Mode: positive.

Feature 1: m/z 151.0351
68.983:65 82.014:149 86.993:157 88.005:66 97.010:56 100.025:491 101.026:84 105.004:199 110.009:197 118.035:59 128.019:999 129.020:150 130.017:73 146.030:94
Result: Probably not a sample metabolite as such: magnesium adduct ion, MgC5H7N2O2+. Retention time: 296 s.

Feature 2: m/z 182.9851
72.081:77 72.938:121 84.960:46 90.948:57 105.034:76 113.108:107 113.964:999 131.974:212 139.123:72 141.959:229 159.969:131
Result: Likely inorganic or metal-containing ion. Retention time: 286 s.

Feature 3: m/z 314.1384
57.071:161[C4H9+] 69.071:70[C5H9+] 71.086:144[C5H11+] 81.070:138[C6H9+] 83.086:76[C6H11+] 90.977:118 95.086:148[C7H11+] 107.086:75[C8H11+] 109.101:105[C8H13+] 121.101:82[C9H13+] 149.060:95[C9H9O2+] 268.096:999[C16H14NO3+ loss of C2H6O] 269.100:162 270.243:72 271.227:85 279.232:95 286.107:454[C16H16NO4+ loss of C2H4] 287.109:79
Result: Likely Coumarin 314, CCOC(=O)c1cc2cc3c4c(c2oc1=O)CCCN4CCC3 (C18H19NO4, [M+H]+). Retention time: 294 s.
Structure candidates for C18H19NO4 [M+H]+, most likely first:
  0.78 Coumarin 314, CCOC(=O)c1cc2cc3c4c(c2oc1=O)CCCN4CCC3
  0.04 CCOC(=O)c1cccc(N2C(=O)C3C4CCC(C4)C3C2=O)c1
  0.18 something else

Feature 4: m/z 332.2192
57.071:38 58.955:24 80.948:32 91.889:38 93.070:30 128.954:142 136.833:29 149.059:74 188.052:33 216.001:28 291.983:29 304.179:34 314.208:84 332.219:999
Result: Ion formula probably C18H31NNaO3+. This scan alone may not settle the call. Retention time: 292 s.

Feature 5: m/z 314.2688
57.071:169[C4H9+] 67.055:139[C5H7+] 71.086:130[C5H11+] 81.070:222[C6H9+] 83.086:114[C6H11+] 95.086:267[C7H11+] 109.101:278[C8H13+] 121.101:172[C9H13+] 135.117:116[C10H15+] 141.127:140[C9H17O+] 158.117:243[C8H16NO2+] 251.200:140[C16H27O2+ loss of C2H9NO] 268.096:999 268.227:160[C16H30NO2+ loss of C2H6O] 269.100:228 279.231:196[C18H31O2+ loss of H2O + NH3] 286.107:386 296.258:168[C18H34NO2+ loss of H2O]
Result: Ion formula C18H36NO3+; adduct and structure open. Likely class: Fatty Acyls. Retention time: 286 s.

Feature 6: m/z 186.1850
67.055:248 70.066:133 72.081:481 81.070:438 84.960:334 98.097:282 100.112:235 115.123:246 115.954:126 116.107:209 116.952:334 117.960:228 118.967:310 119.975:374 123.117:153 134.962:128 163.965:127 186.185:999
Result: Ion formula C11H24NO+; adduct and structure open. Retention time: 285 s.

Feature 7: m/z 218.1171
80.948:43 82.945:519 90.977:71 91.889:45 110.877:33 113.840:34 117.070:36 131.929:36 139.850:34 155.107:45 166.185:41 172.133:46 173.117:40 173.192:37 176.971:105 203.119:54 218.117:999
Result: No confident match or formula. Retention time: 285 s.

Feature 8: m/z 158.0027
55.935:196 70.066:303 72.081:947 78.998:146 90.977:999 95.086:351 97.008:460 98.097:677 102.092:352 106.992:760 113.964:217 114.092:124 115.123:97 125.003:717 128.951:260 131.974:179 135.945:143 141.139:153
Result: Not annotated. Retention time: 293 s.

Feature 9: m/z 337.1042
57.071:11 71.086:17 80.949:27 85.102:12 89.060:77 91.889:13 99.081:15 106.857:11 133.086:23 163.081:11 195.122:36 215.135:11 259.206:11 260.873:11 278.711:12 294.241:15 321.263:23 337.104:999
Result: Ion formula probably C18H18NaO5+. This scan alone may not settle the call. Retention time: 302 s.

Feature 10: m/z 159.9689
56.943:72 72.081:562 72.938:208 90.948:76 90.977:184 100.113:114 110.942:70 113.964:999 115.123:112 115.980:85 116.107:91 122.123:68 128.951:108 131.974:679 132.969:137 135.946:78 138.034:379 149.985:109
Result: Likely inorganic or metal-containing ion. Retention time: 286 s.

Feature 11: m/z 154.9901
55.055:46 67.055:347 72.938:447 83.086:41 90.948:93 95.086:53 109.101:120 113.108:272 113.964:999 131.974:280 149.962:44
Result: Probably not a sample metabolite as such: iron adduct ion, FeC4H7N2O+. Retention time: 289 s.

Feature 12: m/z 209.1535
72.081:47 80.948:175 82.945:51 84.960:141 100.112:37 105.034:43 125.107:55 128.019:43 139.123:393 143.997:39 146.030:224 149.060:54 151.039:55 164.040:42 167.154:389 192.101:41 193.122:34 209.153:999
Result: Ion formula C13H21O2+; adduct and structure open. This scan alone may not settle the call. Some main peaks are unassigned, so the spectrum may be mixed. Retention time: 299 s.

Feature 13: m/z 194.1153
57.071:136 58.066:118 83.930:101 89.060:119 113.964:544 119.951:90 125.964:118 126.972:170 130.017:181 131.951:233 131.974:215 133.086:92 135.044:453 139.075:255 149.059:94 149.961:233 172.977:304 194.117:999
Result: Likely inorganic or metal-containing ion. This scan alone may not settle the call. Retention time: 284 s.

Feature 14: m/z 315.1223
105.034:171[C7H5O+ benzoyl] 149.060:999[C9H9O2+ (*CCOC(=O)c1ccccc1)] 150.063:108
Result: Likely Diethylene glycol dibenzoate, O=C(OCCOCCOC(=O)c1ccccc1)c1ccccc1 (C18H18O5, [M+H]+). Retention time: 301 s.
Structure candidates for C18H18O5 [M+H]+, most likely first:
  0.84 Diethylene glycol dibenzoate, O=C(OCCOCCOC(=O)c1ccccc1)c1ccccc1
  0.16 something else

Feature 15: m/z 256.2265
55.055:206[C4H7+] 57.071:278[C4H9+] 67.055:292[C5H7+] 69.071:693[C5H9+] 81.070:684[C6H9+] 83.086:654[C6H11+] 95.086:999[C7H11+] 97.102:774[C7H13+] 109.101:343[C8H13+] 111.117:226[C8H15+] 121.101:571[C9H13+] 123.117:326[C9H15+] 133.101:265[C10H13+] 139.111:236[C9H15O+] 161.132:220[C12H17+ loss of C3H13NO2] 203.179:445[C15H23+ loss of 2 H2O + NH3] 221.190:255[C15H25O+ loss of H2O + NH3] 240.096:330
Result: C15H30NO2+; most likely C15H26O2 as [M+NH4]+. No structure assigned. Retention time: 285 s.

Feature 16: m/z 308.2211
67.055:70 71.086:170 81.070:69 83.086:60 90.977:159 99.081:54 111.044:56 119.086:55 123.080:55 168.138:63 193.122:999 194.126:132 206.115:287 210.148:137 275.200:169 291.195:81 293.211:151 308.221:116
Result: Ranked ion formulas (unconfirmed): C18H30NO3+ 0.70. If C18H30NO3+: assigned ions: 291.195 C18H27O3+, 210.148 C12H20NO2+, 193.122 C12H17O2+, 168.138 C10H18NO+, 123.080 C8H11O+, 119.086 C9H11+, 111.044 C6H7O2+, 99.081 C6H11O+, 83.086 C6H11+, 81.070 C6H9+, 71.086 C5H11+, 67.055 C5H7+. Retention time: 288 s.

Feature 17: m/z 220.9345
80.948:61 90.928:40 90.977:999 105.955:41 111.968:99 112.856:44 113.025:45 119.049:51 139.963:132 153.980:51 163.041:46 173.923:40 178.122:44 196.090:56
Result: Likely inorganic or metal-containing ion. Retention time: 290 s.

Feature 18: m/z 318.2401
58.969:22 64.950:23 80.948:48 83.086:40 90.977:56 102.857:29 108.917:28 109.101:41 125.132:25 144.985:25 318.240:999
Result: Ion formula probably C18H33NNaO2+. This ion alone may not settle the call. Retention time: 295 s.

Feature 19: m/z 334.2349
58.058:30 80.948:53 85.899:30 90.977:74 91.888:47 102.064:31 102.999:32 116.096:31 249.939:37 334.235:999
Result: Ion formula C18H33NNaO3+; adduct and structure open. This ion alone may not settle the call. Retention time: 294 s.

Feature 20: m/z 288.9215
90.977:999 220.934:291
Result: Likely inorganic or metal-containing ion. Retention time: 299 s.

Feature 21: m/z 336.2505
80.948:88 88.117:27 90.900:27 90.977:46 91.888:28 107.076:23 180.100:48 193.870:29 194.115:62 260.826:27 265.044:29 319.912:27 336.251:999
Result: Ion formula probably C18H35NNaO3+. This scan alone may not settle the call. Retention time: 292 s.

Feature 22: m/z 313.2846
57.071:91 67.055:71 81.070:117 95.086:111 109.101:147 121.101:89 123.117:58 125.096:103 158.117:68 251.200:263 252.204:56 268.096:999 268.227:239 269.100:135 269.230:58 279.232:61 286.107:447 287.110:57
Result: Ion formula probably C18H37N2O2+. This ion alone may not settle the call. Some main peaks are unassigned, so the spectrum may be mixed. Retention time: 287 s.

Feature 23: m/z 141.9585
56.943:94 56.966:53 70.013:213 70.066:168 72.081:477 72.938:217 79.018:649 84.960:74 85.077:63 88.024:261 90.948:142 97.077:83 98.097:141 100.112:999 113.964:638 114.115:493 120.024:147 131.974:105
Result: Probably not a sample metabolite as such: iron adduct ion, FeC3H4NO2+. This scan alone may not settle the call. Retention time: 287 s.

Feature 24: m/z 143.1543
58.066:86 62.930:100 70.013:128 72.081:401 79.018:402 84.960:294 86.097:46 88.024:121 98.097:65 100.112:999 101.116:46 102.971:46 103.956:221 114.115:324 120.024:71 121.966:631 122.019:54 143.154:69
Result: C8H19N2+; most likely C8H18N2 as [M+H]+. No structure assigned. Some main peaks are unassigned, so the spectrum may be mixed. Retention time: 291 s.

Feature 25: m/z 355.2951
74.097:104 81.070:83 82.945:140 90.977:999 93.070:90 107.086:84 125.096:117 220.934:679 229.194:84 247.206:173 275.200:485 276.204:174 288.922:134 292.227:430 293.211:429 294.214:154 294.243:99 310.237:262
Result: Precursor loses C2H7N to 310.237. Retention time: 291 s.

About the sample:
MS platform: Q Exactive
Study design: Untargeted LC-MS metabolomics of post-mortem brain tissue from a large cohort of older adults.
Run type: standard
Material: standard mix
Dataset: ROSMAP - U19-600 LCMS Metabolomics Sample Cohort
Keywords: brain
